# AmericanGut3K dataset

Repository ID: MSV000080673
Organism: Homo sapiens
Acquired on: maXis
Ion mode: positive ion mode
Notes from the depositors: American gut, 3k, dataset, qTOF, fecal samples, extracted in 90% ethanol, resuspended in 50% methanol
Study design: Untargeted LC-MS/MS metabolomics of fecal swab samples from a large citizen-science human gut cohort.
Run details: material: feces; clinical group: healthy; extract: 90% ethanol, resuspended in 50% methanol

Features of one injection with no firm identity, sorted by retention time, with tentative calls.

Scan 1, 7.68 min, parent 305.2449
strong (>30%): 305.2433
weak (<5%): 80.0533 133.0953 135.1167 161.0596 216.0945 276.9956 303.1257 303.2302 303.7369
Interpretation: Ion formula C18H34NaO2+; adduct and structure open. Another ion of the same compound would help confirm this.

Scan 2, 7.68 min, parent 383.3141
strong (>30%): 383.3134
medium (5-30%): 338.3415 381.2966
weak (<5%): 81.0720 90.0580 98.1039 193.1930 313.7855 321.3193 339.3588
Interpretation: Tentative composition C21H44NaO4+. Another ion of the same compound would help confirm this.

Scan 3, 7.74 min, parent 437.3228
strong (>30%): 98.9840 437.3251 [C24H46NaO5+ precursor]
weak (<5%): 123.1167 [C9H15+] 203.1808 217.1953 [C16H25+] 225.1753 279.2291 [C16H32NaO2+ (loss of C8H14O3)] 396.1899 419.3165 435.3385
Interpretation: Tentative composition C24H46NaO5+. Another ion of the same compound would help confirm this.

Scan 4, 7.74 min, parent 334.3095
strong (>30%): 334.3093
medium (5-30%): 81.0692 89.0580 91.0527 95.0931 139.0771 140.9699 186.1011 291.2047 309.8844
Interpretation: Tentative composition C22H40NO+.

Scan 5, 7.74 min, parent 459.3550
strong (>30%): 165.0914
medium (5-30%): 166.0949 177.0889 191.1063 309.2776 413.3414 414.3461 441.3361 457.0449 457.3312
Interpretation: Fragments with one fitting formula: 165.0914 C10H13O2+.

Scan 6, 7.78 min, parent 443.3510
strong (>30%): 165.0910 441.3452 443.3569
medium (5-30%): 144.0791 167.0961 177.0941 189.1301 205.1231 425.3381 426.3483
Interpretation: Not annotated.

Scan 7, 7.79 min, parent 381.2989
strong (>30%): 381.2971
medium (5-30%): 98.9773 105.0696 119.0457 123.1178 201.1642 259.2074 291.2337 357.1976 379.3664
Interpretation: Tentative composition C23H41O4+. This scan alone may not settle the call.

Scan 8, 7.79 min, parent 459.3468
strong (>30%): 165.0907 [C10H13O2+] 413.3416 [C28H45O2+ (loss of CH2O2)] 441.3376 [C29H45O3+ (loss of H2O)] 459.3464 [C29H47O4+ precursor]
medium (5-30%): 149.0957 [C10H13O+] 166.0950 205.1203 414.3448 442.3389
weak (<5%): 191.1071 [C12H15O2+]
Interpretation: Likely formula C29H46O4 ([M+H]+, ion C29H47O4+).
Ranked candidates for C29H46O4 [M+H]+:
- CC(=CCCC(C)CCCC(C)CCCC1(C)CCc2c(C)c(O)c(C)c(C)c2O1)C(=O)O (in silico) 0.14
- Cc1c(C)c2c(c(C=O)c1O)CCC(C)(C(=O)CCC(C)CCCC(C)CCCC(C)C)O2 0.10
- none of these 0.76

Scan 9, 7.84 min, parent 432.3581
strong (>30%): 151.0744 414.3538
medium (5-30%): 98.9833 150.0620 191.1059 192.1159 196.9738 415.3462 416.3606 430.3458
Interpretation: Tentative composition C26H46N3O2+. This scan alone may not settle the call.

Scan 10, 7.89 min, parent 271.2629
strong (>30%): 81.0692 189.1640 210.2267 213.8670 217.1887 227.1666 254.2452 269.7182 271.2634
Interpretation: Tentative composition C17H35O2+.

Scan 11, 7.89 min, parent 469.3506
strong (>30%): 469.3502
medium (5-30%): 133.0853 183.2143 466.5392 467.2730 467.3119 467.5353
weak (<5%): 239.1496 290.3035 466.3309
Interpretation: Tentative composition C27H49O6+. This scan alone may not settle the call.

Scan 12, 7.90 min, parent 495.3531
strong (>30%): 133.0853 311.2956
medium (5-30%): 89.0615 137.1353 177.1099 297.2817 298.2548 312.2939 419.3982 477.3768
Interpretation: Tentative composition C24H52N2O6P+. This scan alone may not settle the call.

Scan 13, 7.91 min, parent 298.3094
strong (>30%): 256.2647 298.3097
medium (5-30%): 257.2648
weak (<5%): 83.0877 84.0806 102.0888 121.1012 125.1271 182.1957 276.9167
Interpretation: Ion formula C19H40NO+; adduct and structure open. This scan alone may not settle the call.

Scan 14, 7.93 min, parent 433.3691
strong (>30%): 151.0755 [C9H11O2+]
medium (5-30%): 98.9849 140.8984 152.0786 165.0936 191.1049 205.1217 [C13H17O2+] 414.3390 415.3477 433.3676 [C28H49O3+ precursor]
Interpretation: Likely formula C28H48O3 ([M+H]+, ion C28H49O3+). This scan alone may not settle the call.

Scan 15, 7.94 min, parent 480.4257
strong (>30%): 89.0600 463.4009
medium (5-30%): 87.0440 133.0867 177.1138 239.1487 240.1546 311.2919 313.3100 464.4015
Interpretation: Tentative composition C26H58NO6+. This scan alone may not settle the call.
